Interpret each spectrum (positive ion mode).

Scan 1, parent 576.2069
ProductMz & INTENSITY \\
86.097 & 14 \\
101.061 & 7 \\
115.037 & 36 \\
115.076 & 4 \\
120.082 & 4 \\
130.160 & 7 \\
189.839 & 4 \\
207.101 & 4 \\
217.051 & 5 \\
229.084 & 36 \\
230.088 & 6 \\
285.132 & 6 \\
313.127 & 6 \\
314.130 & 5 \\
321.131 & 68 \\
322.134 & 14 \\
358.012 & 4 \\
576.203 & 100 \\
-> Fragments with one fitting formula: 130.160 C8H20N+, 120.082 C8H10N+, 115.076 C6H11O2+, 101.061 C5H9O2+, 86.097 C5H12N+. It comes off at 4.1 min.

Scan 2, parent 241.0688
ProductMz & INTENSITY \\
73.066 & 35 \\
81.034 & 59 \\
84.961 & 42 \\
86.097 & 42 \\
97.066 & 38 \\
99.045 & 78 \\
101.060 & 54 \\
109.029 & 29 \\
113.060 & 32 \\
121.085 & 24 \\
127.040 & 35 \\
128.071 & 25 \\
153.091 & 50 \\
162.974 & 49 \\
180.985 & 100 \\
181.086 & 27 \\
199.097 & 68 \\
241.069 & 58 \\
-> Fragments with one fitting formula: 113.060 C6H9O2+, 101.060 C5H9O2+, 99.045 C5H7O2+, 97.066 C6H9O+, 81.034 C5H5O+, 73.066 C4H9O+. It comes off at 4.1 min.

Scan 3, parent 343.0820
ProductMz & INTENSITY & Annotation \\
72.082 & 3 &  \\
73.066 & 6 &  \\
86.097 & 9 &  \\
101.060 & 11 &  \\
121.065 & 3 &  \\
129.055 & 4 &  \\
181.086 & 6 &  \\
203.181 & 3 &  \\
217.050 & 9 & C12H9O4+ \\
259.060 & 100 & C14H11O5+ \\
260.064 & 16 &  \\
261.076 & 20 & C14H13O5+ \\
283.063 & 3 &  \\
285.039 & 3 &  \\
299.165 & 4 &  \\
301.071 & 8 & C16H13O6+ \\
325.070 & 5 & C18H13O6+ \\
343.083 & 10 & precursor \\
-> Ion formula probably C18H15O7+. It comes off at 4.1 min.
Ranked candidates for C18H14O7 [M+H]+: CC(=O)c1c(Cc2cc(O)cc(=O)o2)cc2cc(O)cc(O)c2c1O 0.16; CC(=O)Cc1cc(=O)c2c(Cc3cc(O)cc(=O)o3)cc(O)cc2o1 (in silico) 0.03; none of these 0.81

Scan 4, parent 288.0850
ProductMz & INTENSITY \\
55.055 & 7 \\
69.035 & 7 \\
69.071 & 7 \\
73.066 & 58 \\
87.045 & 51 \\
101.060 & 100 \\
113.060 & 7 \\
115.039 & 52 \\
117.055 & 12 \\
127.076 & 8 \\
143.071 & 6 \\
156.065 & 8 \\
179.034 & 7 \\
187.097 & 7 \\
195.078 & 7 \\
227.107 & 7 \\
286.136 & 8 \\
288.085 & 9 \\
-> Fragments with one fitting formula: 127.076 C7H11O2+, 117.055 C5H9O3+, 115.039 C5H7O3+, 101.060 C5H9O2+, 87.045 C4H7O2+, 73.066 C4H9O+, 69.071 C5H9+, 69.035 C4H5O+, 55.055 C4H7+. Ranked ion formulas (unconfirmed): C15H14NO5+ 0.30. It comes off at 4.1 min.

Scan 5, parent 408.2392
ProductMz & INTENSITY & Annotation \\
74.097 & 5 &  \\
101.060 & 6 & C5H9O2+ \\
111.044 & 6 & C6H7O2+ \\
115.076 & 6 & C6H11O2+ \\
117.055 & 11 & C5H9O3+ \\
120.081 & 5 &  \\
129.055 & 10 & C6H9O3+ \\
145.050 & 8 & C6H9O4+ \\
163.075 & 5 & C10H11O2+ \\
164.083 & 16 & C10H12O2+• \\
165.091 & 100 & C10H13O2+ \\
166.095 & 10 &  \\
181.086 & 21 & C10H13O3+ \\
182.093 & 4 &  \\
229.069 & 5 &  \\
245.066 & 5 &  \\
337.090 & 33 &  \\
338.138 & 5 &  \\
-> Ion C22H34NO6+, likely [M+NH4]+ of C22H30O6; structure open. It comes off at 4.1 min.

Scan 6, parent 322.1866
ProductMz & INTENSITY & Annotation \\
69.035 & 18 & C4H5O+ \\
73.066 & 32 & C4H9O+ \\
79.022 & 11 &  \\
86.097 & 11 &  \\
87.045 & 32 & C4H7O2+ \\
101.060 & 71 & C5H9O2+ \\
115.039 & 16 & C5H7O3+ \\
115.075 & 13 & C6H11O2+ \\
117.055 & 11 & C5H9O3+ \\
121.065 & 46 & C8H9O+ \\
128.108 & 45 &  \\
129.055 & 11 & C6H9O3+ \\
143.070 & 27 & C7H11O3+ \\
191.071 & 20 & C11H11O3+ \\
233.081 & 100 &  \\
234.084 & 15 &  \\
287.113 & 23 &  \\
287.149 & 21 & C14H23O6+ \\
-> Ion formula probably C14H28NO7+. This spectrum alone may not be enough to confirm it. It comes off at 4.1 min.

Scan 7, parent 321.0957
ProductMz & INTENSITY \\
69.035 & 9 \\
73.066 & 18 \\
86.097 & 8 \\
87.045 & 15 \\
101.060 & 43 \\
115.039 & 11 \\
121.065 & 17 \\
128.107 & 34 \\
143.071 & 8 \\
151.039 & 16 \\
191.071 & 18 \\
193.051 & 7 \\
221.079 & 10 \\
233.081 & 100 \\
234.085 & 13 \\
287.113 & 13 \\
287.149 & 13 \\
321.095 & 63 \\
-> Fragments with one fitting formula: 115.039 C5H7O3+, 101.060 C5H9O2+, 87.045 C4H7O2+, 86.097 C5H12N+, 73.066 C4H9O+, 69.035 C4H5O+. Ranked ion formulas (unconfirmed): C10H18N4O6P+ 0.12. It comes off at 4.1 min.

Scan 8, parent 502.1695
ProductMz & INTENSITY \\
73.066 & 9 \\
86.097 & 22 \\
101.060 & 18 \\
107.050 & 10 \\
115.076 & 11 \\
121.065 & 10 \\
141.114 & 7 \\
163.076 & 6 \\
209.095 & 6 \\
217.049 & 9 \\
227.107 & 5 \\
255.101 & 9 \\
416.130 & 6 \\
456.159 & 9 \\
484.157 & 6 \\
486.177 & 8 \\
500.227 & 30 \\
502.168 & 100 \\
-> Fragments with one fitting formula: 107.050 C7H7O+, 86.097 C5H12N+, 73.066 C4H9O+. It comes off at 4.1 min.

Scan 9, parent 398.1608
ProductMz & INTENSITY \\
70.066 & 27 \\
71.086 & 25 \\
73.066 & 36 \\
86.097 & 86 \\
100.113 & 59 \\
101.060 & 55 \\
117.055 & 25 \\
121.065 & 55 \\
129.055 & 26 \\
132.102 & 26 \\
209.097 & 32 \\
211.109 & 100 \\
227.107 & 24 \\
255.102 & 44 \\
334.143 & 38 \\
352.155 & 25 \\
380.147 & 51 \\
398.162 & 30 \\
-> Losses from the precursor: CH2O2 to 352.155. Fragments with one fitting formula: 129.055 C6H9O3+, 117.055 C5H9O3+, 101.060 C5H9O2+, 100.113 C6H14N+, 86.097 C5H12N+, 73.066 C4H9O+, 71.086 C5H11+, 70.066 C4H8N+. It comes off at 4.1 min.

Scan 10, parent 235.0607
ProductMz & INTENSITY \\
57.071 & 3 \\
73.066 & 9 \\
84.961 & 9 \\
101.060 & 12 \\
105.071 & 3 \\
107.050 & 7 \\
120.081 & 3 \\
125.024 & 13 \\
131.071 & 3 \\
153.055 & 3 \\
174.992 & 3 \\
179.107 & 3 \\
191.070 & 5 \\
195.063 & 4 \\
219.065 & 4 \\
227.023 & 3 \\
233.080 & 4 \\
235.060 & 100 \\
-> Fragments with one fitting formula: 107.050 C7H7O+, 105.071 C8H9+, 57.071 C4H9+. It comes off at 4.1 min.

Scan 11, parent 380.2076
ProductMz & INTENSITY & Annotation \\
73.066 & 10 & C4H9O+ \\
89.024 & 9 & C3H5O3+ \\
97.102 & 29 & C7H13+ \\
101.060 & 19 & C5H9O2+ \\
111.045 & 11 & C6H7O2+ \\
115.076 & 12 & C6H11O2+ \\
117.055 & 8 & C5H9O3+ \\
129.055 & 14 & C6H9O3+ \\
139.075 & 8 & C8H11O2+ \\
145.050 & 7 & C6H9O4+ \\
151.039 & 7 & C8H7O3+ \\
165.091 & 100 & C10H13O2+ \\
166.095 & 10 &  \\
179.071 & 7 & C10H11O3+ \\
181.086 & 22 & C10H13O3+ \\
183.064 & 8 &  \\
184.097 & 12 & C9H14NO3+ \\
261.126 & 7 &  \\
-> Ion C20H30NO6+, likely [M+NH4]+ of C20H26O6; structure open. It comes off at 4.2 min.

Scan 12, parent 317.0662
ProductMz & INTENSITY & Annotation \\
73.066 & 5 &  \\
86.097 & 4 &  \\
101.060 & 11 &  \\
115.076 & 3 &  \\
117.055 & 11 &  \\
126.056 & 3 &  \\
132.102 & 4 &  \\
151.039 & 17 & C8H7O3+ \\
165.089 & 3 &  \\
167.034 & 5 & C8H7O4+ \\
184.097 & 12 &  \\
189.055 & 5 & C11H9O3+ \\
245.044 & 11 & C13H9O5+ \\
251.018 & 4 &  \\
273.039 & 100 & C14H9O6+ \\
274.043 & 16 &  \\
315.140 & 3 &  \\
317.066 & 19 & precursor \\
-> Ion formula probably C16H13O7+. It comes off at 4.2 min.

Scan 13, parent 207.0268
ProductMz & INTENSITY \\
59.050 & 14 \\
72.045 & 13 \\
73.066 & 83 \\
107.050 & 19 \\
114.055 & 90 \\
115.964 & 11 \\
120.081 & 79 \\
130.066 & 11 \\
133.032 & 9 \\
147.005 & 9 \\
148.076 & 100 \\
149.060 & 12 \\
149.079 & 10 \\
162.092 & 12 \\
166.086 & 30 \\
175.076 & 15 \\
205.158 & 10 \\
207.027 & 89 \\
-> Losses from the precursor: C3H9NO2 to 115.964. Fragments with one fitting formula: 107.050 C7H7O+. It comes off at 4.2 min.

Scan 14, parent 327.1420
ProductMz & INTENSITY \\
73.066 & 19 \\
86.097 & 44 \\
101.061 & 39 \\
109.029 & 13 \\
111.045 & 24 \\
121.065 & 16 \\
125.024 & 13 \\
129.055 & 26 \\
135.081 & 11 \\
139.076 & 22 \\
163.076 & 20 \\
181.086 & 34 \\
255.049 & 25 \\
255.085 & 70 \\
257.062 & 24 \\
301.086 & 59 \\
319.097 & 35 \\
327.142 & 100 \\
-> Losses from the precursor: C6H10O4 to 181.086. Fragments with one fitting formula: 135.081 C9H11O+, 111.045 C6H7O2+, 109.029 C6H5O2+, 101.061 C5H9O2+, 86.097 C5H12N+, 73.066 C4H9O+. It comes off at 4.2 min.

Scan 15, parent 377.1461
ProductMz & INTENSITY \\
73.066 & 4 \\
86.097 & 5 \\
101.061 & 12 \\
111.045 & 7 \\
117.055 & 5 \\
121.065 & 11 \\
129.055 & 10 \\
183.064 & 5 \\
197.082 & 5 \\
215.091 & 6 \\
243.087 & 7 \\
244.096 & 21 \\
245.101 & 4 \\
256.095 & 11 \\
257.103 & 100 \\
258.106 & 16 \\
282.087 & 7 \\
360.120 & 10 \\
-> Ranked ion formulas (unconfirmed): C17H21N4O6+ 0.70. If right, neutral C17H20N4O6, [M+H]+. Assuming C17H21N4O6+: fragment formulas: 360.120 C17H18N3O6+, 282.087 C15H12N3O3+, 215.091 C10H15O5+, 197.082 C10H13O4+, 129.055 C6H9O3+, 121.065 C8H9O+, 117.055 C5H9O3+, 111.045 C6H7O2+, 101.061 C5H9O2+, 86.097 C5H12N+, 73.066 C4H9O+. It comes off at 4.2 min.

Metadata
Source: Fusarium fujikuroi
Acquired on: Q Exactive
Study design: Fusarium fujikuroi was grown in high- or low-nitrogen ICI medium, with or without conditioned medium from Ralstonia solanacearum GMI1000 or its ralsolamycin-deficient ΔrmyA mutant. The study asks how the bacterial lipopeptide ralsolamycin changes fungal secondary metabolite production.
Material: culture extract
Medium: low-nitrogen ICI medium (6 mM NH4NO3)
Treatment: unconditioned medium control
Dataset: Fusarium
Repository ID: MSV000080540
